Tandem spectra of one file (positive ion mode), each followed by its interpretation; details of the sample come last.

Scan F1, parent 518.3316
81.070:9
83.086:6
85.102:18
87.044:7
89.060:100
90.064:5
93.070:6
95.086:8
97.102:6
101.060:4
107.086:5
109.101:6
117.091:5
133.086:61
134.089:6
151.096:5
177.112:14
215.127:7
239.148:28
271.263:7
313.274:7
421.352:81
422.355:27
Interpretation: Fragments with one fitting formula: 109.101 C8H13+, 107.086 C8H11+, 97.102 C7H13+, 95.086 C7H11+, 93.070 C7H9+, 89.060 C4H9O2+, 87.044 C4H7O2+, 85.102 C6H13+, 83.086 C6H11+, 81.070 C6H9+. Commonly read as 89.060 (polyethylene glycol unit), though other structures fit. No confident formula. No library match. Retention time: 5.7 min.

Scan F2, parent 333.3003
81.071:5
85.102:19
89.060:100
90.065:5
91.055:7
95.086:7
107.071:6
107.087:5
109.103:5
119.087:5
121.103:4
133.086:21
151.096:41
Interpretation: Tentatively 2-[2-(2-tridecoxyethoxy)ethoxy]ethanol, CCCCCCCCCCCCCOCCOCCOCCO or a related isomer (C19H40O4, [M+H]+). Likely class: Organooxygen compounds. Confidence 0.61. Retention time: 5.7 min.
Peak formulas, by exact mass: 85.102: C6H13+; 91.055: C7H7+; 95.086: C7H11+; 107.071: C4H11O3+; 151.096: C6H15O4+ (C13H26 lost)
Structure candidates for C19H40O4 [M+H]+, most likely first: 2-[2-(2-tridecoxyethoxy)ethoxy]ethanol, CCCCCCCCCCCCCOCCOCCOCCO: 61%; 2-[2-[2-(11-methyldodecoxy)ethoxy]ethoxy]ethanol, CC(C)CCCCCCCCCCOCCOCCOCCO: 4%; not listed: 35%

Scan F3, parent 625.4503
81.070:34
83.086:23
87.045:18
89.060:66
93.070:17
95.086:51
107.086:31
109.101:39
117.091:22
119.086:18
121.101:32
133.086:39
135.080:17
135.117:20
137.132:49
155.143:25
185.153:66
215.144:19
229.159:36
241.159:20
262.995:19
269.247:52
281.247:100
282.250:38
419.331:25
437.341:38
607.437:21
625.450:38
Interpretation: Fragments with one fitting formula: 137.132 C10H17+, 135.117 C10H15+, 121.101 C9H13+, 119.086 C9H11+, 117.091 C6H13O2+, 109.101 C8H13+, 107.086 C8H11+, 95.086 C7H11+, 93.070 C7H9+, 89.060 C4H9O2+, 87.045 C4H7O2+, 83.086 C6H11+, 81.070 C6H9+. Commonly read as 89.060 (polyethylene glycol unit), though other structures fit. Tentative formulas, best first: C33H61N4O7+ 0.12. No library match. Retention time: 5.7 min.

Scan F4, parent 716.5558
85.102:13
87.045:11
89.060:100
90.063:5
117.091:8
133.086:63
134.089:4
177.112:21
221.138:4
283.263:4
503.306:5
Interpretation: Likely formula C36H74O12 ([M+NH4]+, ion C36H78NO12+). Likely class: Organooxygen compounds. Confidence 0.75. Retention time: 5.7 min.
Peak formulas, by exact mass: 85.102: C6H13+; 87.045: C4H7O2+; 89.060: C4H9O2+; 117.091: C6H13O2+; 177.112: C8H17O4+; 221.138: C10H21O5+; 283.263: C18H35O2+; 503.306: C22H47O12+
Structure candidates for C36H74O12 [M+NH4]+, most likely first: CCCCCCCCCCCCCCOCCOCCOCCOCCOCCOCCOCCOCCOCCOCCOCCO: 46%; not listed: 54%

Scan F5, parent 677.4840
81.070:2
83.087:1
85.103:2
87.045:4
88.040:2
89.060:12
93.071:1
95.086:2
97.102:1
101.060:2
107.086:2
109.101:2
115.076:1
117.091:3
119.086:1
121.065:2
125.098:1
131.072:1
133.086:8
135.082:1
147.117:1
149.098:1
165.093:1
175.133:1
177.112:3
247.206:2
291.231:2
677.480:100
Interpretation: Fragments with one fitting formula: 147.117 C11H15+, 119.086 C9H11+, 117.091 C6H13O2+, 115.076 C6H11O2+, 109.101 C8H13+, 107.086 C8H11+, 101.060 C5H9O2+, 97.102 C7H13+, 95.086 C7H11+, 89.060 C4H9O2+, 88.040 C3H6NO2+, 81.070 C6H9+. Commonly read as 89.060 (polyethylene glycol unit), though other structures fit. No confident formula. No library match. Retention time: 5.8 min.

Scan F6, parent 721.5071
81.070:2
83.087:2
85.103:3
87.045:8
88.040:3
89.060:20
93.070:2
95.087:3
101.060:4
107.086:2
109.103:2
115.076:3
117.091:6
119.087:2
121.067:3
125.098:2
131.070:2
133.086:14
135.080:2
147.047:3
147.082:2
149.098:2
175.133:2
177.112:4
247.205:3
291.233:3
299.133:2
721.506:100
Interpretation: Tentatively CCCCCCCCCCCCCCOCCOCCOCCOCCOCCOCCOCCOCCOCCOCCOCCO or a related isomer (C36H74O12, [M+Na]+). Likely class: Organooxygen compounds. Another ion of the same compound would help confirm this. Confidence 0.51. Retention time: 5.8 min.
Peak formulas, by exact mass: 81.070: C6H9+; 87.045: C4H7O2+; 89.060: C4H9O2+; 93.070: C7H9+; 101.060: C5H9O2+; 107.086: C8H11+; 115.076: C6H11O2+; 117.091: C6H13O2+; 131.070: C6H11O3+; 175.133: C9H19O3+; 177.112: C8H17O4+; 247.205: C17H27O+; 291.233: C19H31O2+; 299.133: C11H23O9+; 721.506: C36H74NaO12+ (precursor)

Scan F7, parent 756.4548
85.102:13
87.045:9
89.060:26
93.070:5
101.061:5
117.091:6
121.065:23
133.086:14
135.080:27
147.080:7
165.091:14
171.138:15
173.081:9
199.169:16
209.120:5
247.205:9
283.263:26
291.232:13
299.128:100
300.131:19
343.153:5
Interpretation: Fragments with one fitting formula: 121.065 C8H9O+, 117.091 C6H13O2+, 89.060 C4H9O2+, 87.045 C4H7O2+, 85.102 C6H13+. Commonly read as 89.060 (polyethylene glycol unit), though other structures fit. Tentative formulas, best first: C39H66NO13+ 0.16. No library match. Retention time: 5.8 min.

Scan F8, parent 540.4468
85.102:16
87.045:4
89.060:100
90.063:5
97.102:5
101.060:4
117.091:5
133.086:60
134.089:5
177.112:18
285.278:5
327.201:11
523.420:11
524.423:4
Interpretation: Tentatively CCCCCCCCCCCCCCOCCOCCOCCOCCOCCOCCOCCO or a related isomer (C28H58O8, [M+NH4]+). Likely class: Organooxygen compounds. Confidence 0.53. Retention time: 5.8 min.
Peak formulas, by exact mass: 85.102: C6H13+; 87.045: C4H7O2+; 97.102: C7H13+; 101.060: C5H9O2+; 117.091: C6H13O2+; 285.278: C18H37O2+; 327.201: C14H31O8+; 523.420: C28H59O8+ (NH3 lost)
Structure candidates for C28H58O8 [M+NH4]+, most likely first: CCCCCCCCCCCCCCOCCOCCOCCOCCOCCOCCOCCO: 53%; not listed: 47%

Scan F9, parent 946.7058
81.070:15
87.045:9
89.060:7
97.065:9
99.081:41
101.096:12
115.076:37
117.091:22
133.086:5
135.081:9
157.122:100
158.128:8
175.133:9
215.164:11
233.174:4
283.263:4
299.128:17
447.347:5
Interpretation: Tentative composition C48H100NO16+. Confidence 0.57. Retention time: 5.8 min.
Peak formulas, by exact mass: 81.070: C6H9+; 87.045: C4H7O2+; 89.060: C4H9O2+; 97.065: C6H9O+; 99.081: C6H11O+; 101.096: C6H13O+; 115.076: C6H11O2+; 117.091: C6H13O2+; 157.122: C9H17O2+; 175.133: C9H19O3+; 215.164: C12H23O3+; 233.174: C12H25O4+; 283.263: C18H35O2+; 299.128: C18H19O4+; 447.347: C28H47O4+
Structure candidates for C48H96O16 [M+NH4]+, most likely first: C=CCOCC(C)OCC(C)OCC(C)OCC(C)OCC(C)OCC(C)OCC(C)OCC(C)OCC(C)OCC(C)OCC(C)OCC(C)OCC(C)OCC(C)OCC(C)O (in silico): 10%; C=CCOC(C)COC(C)COC(C)COC(C)COC(C)COC(C)COC(C)COC(C)COC(C)COC(C)COC(C)COC(C)COC(C)COC(C)COC(C)CO (in silico): 4%; not listed: 86%

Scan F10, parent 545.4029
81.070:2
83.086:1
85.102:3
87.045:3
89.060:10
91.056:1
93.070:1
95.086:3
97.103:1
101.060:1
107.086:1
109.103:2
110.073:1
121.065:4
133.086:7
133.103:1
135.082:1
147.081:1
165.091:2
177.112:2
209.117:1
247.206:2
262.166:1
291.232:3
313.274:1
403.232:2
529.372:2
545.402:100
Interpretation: Likely formula C28H58O8 ([M+Na]+, ion C28H58NaO8+). Likely class: Organooxygen compounds. Another ion of the same compound would help confirm this. Confidence 0.82. Retention time: 5.8 min.
Peak formulas, by exact mass: 81.070: C6H9+; 83.086: C6H11+; 85.102: C6H13+; 87.045: C4H7O2+; 93.070: C7H9+; 95.086: C7H11+; 101.060: C5H9O2+; 107.086: C8H11+; 121.065: C8H9O+; 147.081: C10H11O+; 165.091: C10H13O2+; 209.117: C12H17O3+; 247.206: C17H27O+; 291.232: C19H31O2+; 313.274: C19H37O3+; 403.232: C18H36NaO8+ (C10H22 lost); 529.372: C27H54NaO8+ (CH4 lost); 545.402: C28H58NaO8+ (precursor)

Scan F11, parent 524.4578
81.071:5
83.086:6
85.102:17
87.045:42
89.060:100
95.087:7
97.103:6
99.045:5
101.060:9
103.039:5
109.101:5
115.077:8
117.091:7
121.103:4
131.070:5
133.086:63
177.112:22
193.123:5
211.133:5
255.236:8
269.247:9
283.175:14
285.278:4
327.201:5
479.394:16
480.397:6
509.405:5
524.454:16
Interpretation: Fragments with one fitting formula: 117.091 C6H13O2+, 101.060 C5H9O2+, 99.045 C5H7O2+, 89.060 C4H9O2+, 87.045 C4H7O2+, 85.102 C6H13+, 83.086 C6H11+. Commonly read as 89.060 (polyethylene glycol unit), though other structures fit. No confident formula. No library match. Retention time: 5.8 min.

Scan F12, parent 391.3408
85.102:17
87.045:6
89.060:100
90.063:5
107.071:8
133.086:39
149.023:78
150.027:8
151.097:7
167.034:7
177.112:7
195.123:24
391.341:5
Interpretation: [M+H]+ of C22H46O5; probably 2-[2-[2-(2-tetradecoxyethoxy)ethoxy]ethoxy]ethanol, CCCCCCCCCCCCCCOCCOCCOCCOCCO or a near isomer. Likely class: Organooxygen compounds. Confidence 0.70. Retention time: 5.8 min.
Peak formulas, by exact mass: 85.102: C6H13+; 87.045: C4H7O2+; 107.071: C4H11O3+; 151.097: C6H15O4+; 195.123: C8H19O5+ (C14H28 lost); 391.341: C22H47O5+ (precursor)
Structure candidates for C22H46O5 [M+H]+, most likely first: 2-[2-[2-(2-tetradecoxyethoxy)ethoxy]ethoxy]ethanol, CCCCCCCCCCCCCCOCCOCCOCCOCCO: 70%; not listed: 30%

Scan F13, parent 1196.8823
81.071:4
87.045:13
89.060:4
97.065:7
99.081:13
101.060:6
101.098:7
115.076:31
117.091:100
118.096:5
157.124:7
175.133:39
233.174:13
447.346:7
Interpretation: [M+NH4]+ of C60H122O21; best candidate, uncertain: CC(O)COC(C)COC(C)COC(C)COC(C)COC(C)COC(C)COC(C)COC(C)COC(C)COC(C)COC(C)COC(C)COC(C)COC(C)COC(C)COC(C)COC(C)COC(C)COC(C)CO. Confidence 0.66. Retention time: 5.8 min.
Peak formulas, by exact mass: 87.045: C4H7O2+; 89.060: C4H9O2+; 97.065: C6H9O+; 99.081: C6H11O+; 101.060: C5H9O2+; 115.076: C6H11O2+; 117.091: C6H13O2+; 175.133: C9H19O3+; 233.174: C12H25O4+; 447.346: C28H47O4+
Structure candidates for C60H122O21 [M+NH4]+, most likely first: CC(O)COC(C)COC(C)COC(C)COC(C)COC(C)COC(C)COC(C)COC(C)COC(C)COC(C)COC(C)COC(C)COC(C)COC(C)COC(C)COC(C)COC(C)COC(C)COC(C)CO: 66%; not listed: 34%

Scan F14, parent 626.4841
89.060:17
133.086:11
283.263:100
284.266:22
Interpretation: [M+NH4]+ of C32H64O10; probably CCCCCCCCCCCCCCCC(=O)OCCOCCOCCOCCOCCOCCOCCOCCO or a near isomer. Likely class: Fatty Acyls. Confidence 0.79. Retention time: 5.8 min.
Peak formulas, by exact mass: 89.060: C4H9O2+; 283.263: C18H35O2+
Structure candidates for C32H64O10 [M+NH4]+, most likely first: CCCCCCCCCCCCCCCC(=O)OCCOCCOCCOCCOCCOCCOCCOCCO: 79%; not listed: 21%

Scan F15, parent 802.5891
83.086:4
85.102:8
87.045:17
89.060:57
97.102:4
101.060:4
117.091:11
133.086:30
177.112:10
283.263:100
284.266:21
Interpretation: Likely formula C40H80O14 ([M+NH4]+, ion C40H84NO14+). A better scan would help confirm this. Confidence 0.77. Retention time: 5.8 min.
Peak formulas, by exact mass: 83.086: C6H11+; 85.102: C6H13+; 87.045: C4H7O2+; 89.060: C4H9O2+; 97.102: C7H13+; 101.060: C5H9O2+; 117.091: C6H13O2+; 177.112: C8H17O4+; 283.263: C18H35O2+
Structure candidates for C40H80O14 [M+NH4]+, most likely first: CCCCCCCCCCCCCCCCOCCOCCOCCOCCOCCOCCOCCOCCOCCOCCOCCOCC(=O)O: 42%; not listed: 58%

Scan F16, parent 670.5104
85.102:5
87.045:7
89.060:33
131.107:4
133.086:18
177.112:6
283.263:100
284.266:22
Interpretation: [M+NH4]+ of C34H68O11; probably CCCCCCCCCCCCCCCC(=O)OCCOCCOCCOCCOCCOCCOCCOCCOCCO or a near isomer. Likely class: Fatty Acyls. Confidence 0.73. Retention time: 5.8 min.
Peak formulas, by exact mass: 85.102: C6H13+; 87.045: C4H7O2+; 89.060: C4H9O2+; 131.107: C7H15O2+; 177.112: C8H17O4+; 283.263: C18H35O2+
Structure candidates for C34H68O11 [M+NH4]+, most likely first: CCCCCCCCCCCCCCCC(=O)OCCOCCOCCOCCOCCOCCOCCOCCOCCO: 73%; not listed: 27%

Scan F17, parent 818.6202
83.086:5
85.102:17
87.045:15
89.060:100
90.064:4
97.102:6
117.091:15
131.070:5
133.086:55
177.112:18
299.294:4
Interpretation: Likely formula C41H84O14 ([M+NH4]+, ion C41H88NO14+). Confidence 0.83. Retention time: 5.9 min.
Peak formulas, by exact mass: 83.086: C6H11+; 85.102: C6H13+; 87.045: C4H7O2+; 89.060: C4H9O2+; 97.102: C7H13+; 117.091: C6H13O2+; 131.070: C6H11O3+; 177.112: C8H17O4+; 299.294: C19H39O2+
Structure candidates for C41H84O14 [M+NH4]+, most likely first: CCCCCCCCCCCCCCCOCCOCCOCCOCCOCCOCCOCCOCCOCCOCCOCCOCCOCCO: 50%; not listed: 50%

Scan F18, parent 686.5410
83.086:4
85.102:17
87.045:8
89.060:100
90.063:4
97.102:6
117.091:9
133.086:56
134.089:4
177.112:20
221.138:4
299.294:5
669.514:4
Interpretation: Tentatively CCCCCCCCCCCCCCCOCCOCCOCCOCCOCCOCCOCCOCCOCCOCCO or a related isomer (C35H72O11, [M+NH4]+). Likely class: Organooxygen compounds. Confidence 0.52. Retention time: 5.9 min.
Peak formulas, by exact mass: 83.086: C6H11+; 85.102: C6H13+; 87.045: C4H7O2+; 89.060: C4H9O2+; 97.102: C7H13+; 117.091: C6H13O2+; 177.112: C8H17O4+; 221.138: C10H21O5+; 299.294: C19H39O2+; 669.514: C35H73O11+ (NH3 lost)
Structure candidates for C35H72O11 [M+NH4]+, most likely first: CCCCCCCCCCCCCCCOCCOCCOCCOCCOCCOCCOCCOCCOCCOCCO: 52%; not listed: 48%

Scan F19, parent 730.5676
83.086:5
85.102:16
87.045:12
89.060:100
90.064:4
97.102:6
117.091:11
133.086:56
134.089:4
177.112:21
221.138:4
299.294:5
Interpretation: Tentatively CCCCCCCCCCCCCCCOCCOCCOCCOCCOCCOCCOCCOCCOCCOCCOCCO or a related isomer (C37H76O12, [M+NH4]+). Likely class: Organooxygen compounds. Confidence 0.52. Retention time: 5.9 min.
Peak formulas, by exact mass: 83.086: C6H11+; 85.102: C6H13+; 87.045: C4H7O2+; 89.060: C4H9O2+; 97.102: C7H13+; 117.091: C6H13O2+; 177.112: C8H17O4+; 221.138: C10H21O5+; 299.294: C19H39O2+
Structure candidates for C37H76O12 [M+NH4]+, most likely first: CCCCCCCCCCCCCCCOCCOCCOCCOCCOCCOCCOCCOCCOCCOCCOCCO: 41%; not listed: 59%

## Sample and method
Source given for the study: environmental samples
Acquired on: Q Exactive
Study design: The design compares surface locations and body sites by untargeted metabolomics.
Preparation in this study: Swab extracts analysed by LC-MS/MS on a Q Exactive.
Material: car surface swab
Title: MS Human habitat Group 3
